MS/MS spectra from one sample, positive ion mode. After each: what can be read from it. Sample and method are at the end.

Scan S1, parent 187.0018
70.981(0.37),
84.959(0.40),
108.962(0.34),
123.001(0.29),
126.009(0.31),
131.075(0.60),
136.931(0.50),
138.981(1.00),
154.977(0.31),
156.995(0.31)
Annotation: Reads as inorganic or metal-containing ion. This scan alone may not settle the call. Confidence 0.78. Elutes at 8.1 min.

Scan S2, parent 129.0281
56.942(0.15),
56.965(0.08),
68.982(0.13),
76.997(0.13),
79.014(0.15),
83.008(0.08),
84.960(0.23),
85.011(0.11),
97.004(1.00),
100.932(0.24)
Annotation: Reads as inorganic or metal-containing ion. This scan alone may not settle the call. Confidence 0.78. Elutes at 8.1 min.

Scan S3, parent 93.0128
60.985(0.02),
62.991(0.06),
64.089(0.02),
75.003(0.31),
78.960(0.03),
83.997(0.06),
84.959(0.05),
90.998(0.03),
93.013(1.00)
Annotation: Tentative composition CH5N2OS+. This spectrum alone may not be enough to confirm it. Elutes at 8.1 min.

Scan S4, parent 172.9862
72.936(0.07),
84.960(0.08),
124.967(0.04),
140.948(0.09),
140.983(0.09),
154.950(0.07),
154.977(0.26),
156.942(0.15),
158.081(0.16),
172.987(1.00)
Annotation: Reads as inorganic or metal-containing ion. This scan alone may not settle the call. Confidence 0.78. Elutes at 8.2 min.

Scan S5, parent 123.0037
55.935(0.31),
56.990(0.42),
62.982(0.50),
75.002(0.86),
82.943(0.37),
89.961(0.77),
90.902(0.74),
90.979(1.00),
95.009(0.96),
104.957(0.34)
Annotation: Losses from the precursor: CO to 95.009, C2H4O2 to 62.982. No formula scored well. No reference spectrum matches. Elutes at 8.3 min.

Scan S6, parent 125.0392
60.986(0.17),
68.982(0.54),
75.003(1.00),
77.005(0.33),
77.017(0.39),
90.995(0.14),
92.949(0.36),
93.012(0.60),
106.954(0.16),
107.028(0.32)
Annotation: Probably not a sample metabolite as such: aluminium adduct ion, AlC2H10O4+. Confidence 0.68. Elutes at 8.3 min.

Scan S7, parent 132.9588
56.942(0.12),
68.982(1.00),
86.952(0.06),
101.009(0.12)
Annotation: Reads as inorganic or metal-containing ion. Confidence 0.80. Elutes at 8.3 min.

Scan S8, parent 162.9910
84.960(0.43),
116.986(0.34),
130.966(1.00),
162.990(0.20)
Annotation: Reads as inorganic or metal-containing ion. Confidence 0.80. Elutes at 8.3 min.

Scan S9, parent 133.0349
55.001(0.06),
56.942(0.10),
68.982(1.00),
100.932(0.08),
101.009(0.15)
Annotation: Probably not a sample metabolite as such: magnesium adduct ion, MgC3H9O4+. Confidence 0.74. Elutes at 8.3 min.

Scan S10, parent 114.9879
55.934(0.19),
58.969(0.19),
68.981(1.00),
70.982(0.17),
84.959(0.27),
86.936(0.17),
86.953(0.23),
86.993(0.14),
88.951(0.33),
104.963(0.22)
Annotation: Reads as inorganic or metal-containing ion. This scan alone may not settle the call. Confidence 0.78. Elutes at 8.3 min.

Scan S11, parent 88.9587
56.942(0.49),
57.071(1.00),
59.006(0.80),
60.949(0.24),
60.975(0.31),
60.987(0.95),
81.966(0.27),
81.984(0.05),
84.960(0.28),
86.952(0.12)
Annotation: Reads as inorganic or metal-containing ion. Confidence 0.80. Elutes at 8.4 min.

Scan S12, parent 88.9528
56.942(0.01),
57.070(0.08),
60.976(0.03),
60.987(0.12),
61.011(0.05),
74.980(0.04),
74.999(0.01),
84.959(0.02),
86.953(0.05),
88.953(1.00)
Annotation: Reads as inorganic or metal-containing ion. Confidence 0.80. Elutes at 8.4 min.

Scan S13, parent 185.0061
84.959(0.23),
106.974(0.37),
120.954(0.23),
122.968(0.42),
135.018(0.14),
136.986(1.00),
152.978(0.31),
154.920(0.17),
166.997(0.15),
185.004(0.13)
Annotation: Reads as inorganic or metal-containing ion. Confidence 0.80. Elutes at 8.4 min.

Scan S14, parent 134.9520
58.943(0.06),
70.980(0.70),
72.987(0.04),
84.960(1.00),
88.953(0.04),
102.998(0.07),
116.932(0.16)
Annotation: Reads as inorganic or metal-containing ion. Confidence 0.80. Elutes at 8.4 min.

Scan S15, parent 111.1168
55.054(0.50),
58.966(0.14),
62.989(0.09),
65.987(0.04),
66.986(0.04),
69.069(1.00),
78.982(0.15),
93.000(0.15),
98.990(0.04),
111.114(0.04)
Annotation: Likely formula C8H16O ([M+H-H2O]+, ion C8H15+). This scan alone may not settle the call. Confidence 0.78. Elutes at 8.4 min.
Assigned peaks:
69.069 C5H9+ loss of C3H6
55.054 C4H7+ loss of C4H8

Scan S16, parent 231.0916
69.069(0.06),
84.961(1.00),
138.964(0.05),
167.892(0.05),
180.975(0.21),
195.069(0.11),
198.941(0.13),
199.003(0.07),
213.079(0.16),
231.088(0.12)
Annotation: Losses from the precursor: H2O to 213.079, 2 H2O to 195.069. No formula scored well. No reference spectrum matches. Elutes at 8.5 min.

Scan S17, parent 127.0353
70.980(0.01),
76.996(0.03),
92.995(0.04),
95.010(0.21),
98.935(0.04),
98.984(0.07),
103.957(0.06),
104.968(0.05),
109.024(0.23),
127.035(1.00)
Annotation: Probably not a sample metabolite as such: magnesium adduct ion, MgC3H7N2O2+. This scan alone may not settle the call. Confidence 0.67. Elutes at 8.5 min.

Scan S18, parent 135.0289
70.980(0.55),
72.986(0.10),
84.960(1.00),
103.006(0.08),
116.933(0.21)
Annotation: Reads as inorganic or metal-containing ion. Confidence 0.80. Elutes at 8.5 min.

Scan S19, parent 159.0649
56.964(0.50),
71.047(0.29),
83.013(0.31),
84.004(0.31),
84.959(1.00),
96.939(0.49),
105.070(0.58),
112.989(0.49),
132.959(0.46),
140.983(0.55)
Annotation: Tentative composition C7H11O4+. This scan alone may not settle the call. Some main peaks are unassigned, so the spectrum may be mixed. Elutes at 8.5 min.

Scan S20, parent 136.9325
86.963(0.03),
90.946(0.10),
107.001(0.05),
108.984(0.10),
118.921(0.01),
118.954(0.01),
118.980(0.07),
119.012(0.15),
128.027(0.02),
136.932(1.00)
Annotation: Reads as inorganic or metal-containing ion. Confidence 0.80. Elutes at 8.5 min.

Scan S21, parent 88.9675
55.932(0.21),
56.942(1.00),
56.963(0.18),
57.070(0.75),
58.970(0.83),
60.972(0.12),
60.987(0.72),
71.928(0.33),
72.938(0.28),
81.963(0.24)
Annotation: Reads as inorganic or metal-containing ion. Confidence 0.80. Elutes at 8.6 min.

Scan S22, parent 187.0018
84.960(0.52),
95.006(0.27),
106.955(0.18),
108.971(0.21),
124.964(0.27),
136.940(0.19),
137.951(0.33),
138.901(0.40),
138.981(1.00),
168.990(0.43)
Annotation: Tentative composition C3H8O7P+. This scan alone may not settle the call. Some main peaks are unassigned, so the spectrum may be mixed. Elutes at 8.7 min.

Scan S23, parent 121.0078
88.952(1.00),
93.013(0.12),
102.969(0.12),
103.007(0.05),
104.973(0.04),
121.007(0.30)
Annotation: Reads as inorganic or metal-containing ion. Confidence 0.80. Elutes at 8.7 min.

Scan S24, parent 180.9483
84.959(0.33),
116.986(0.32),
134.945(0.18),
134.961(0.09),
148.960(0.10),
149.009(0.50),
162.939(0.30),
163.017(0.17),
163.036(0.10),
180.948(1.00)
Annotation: Reads as inorganic or metal-containing ion. Confidence 0.80. Elutes at 8.8 min.

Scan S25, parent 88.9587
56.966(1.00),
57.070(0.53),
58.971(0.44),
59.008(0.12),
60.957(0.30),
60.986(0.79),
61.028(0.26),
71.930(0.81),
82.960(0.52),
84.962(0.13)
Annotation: Reads as inorganic or metal-containing ion. Confidence 0.80. Elutes at 8.8 min.

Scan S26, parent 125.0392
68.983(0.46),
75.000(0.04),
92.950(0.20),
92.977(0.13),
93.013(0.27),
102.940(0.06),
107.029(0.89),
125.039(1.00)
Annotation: Probably not a sample metabolite as such: aluminium adduct ion, AlC2H10O4+. Confidence 0.79. Elutes at 8.8 min.

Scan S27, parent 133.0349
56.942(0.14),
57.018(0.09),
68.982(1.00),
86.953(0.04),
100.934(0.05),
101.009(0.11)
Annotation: Probably not a sample metabolite as such: magnesium adduct ion, MgC3H9O4+. Confidence 0.74. Elutes at 8.8 min.

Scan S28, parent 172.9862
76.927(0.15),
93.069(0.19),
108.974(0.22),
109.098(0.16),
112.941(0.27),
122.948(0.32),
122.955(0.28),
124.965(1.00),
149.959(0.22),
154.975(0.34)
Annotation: Reads as inorganic or metal-containing ion. This scan alone may not settle the call. Confidence 0.78. Elutes at 8.9 min.

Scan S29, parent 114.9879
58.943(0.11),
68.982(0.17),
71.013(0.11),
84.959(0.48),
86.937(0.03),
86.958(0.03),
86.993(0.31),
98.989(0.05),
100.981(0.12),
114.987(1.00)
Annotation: Reads as inorganic or metal-containing ion. Confidence 0.80. Elutes at 8.9 min.

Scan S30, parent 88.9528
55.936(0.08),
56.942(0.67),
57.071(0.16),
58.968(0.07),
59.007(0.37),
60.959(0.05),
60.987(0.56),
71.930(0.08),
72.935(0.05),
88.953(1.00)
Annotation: Reads as inorganic or metal-containing ion. Confidence 0.80. Elutes at 8.9 min.

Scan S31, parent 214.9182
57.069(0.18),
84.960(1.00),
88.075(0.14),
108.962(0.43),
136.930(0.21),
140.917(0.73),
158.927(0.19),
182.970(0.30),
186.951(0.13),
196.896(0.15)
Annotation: Reads as inorganic or metal-containing ion. This scan alone may not settle the call. Confidence 0.78. Elutes at 9.0 min.

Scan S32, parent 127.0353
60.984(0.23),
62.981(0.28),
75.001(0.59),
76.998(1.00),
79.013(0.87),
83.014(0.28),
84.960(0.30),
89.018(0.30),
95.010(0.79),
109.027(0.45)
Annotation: Probably not a sample metabolite as such: magnesium adduct ion, MgC3H7N2O2+. Confidence 0.71. Elutes at 9.0 min.

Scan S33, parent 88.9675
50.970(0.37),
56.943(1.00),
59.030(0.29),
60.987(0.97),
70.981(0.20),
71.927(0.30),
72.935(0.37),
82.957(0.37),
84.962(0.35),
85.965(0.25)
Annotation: Reads as inorganic or metal-containing ion. This scan alone may not settle the call. Confidence 0.73. Elutes at 9.1 min.

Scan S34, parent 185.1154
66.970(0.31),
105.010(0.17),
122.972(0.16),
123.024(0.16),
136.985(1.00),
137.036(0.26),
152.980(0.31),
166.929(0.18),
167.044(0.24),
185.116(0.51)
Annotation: Ion formula C8H18NaO3+; adduct and structure open. Another ion of the same compound would help confirm this. Some main peaks are unassigned, so the spectrum may be mixed. Elutes at 9.1 min.

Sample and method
Instrument: 6545 Q-TOF LC/MS
Run type: blank
Study: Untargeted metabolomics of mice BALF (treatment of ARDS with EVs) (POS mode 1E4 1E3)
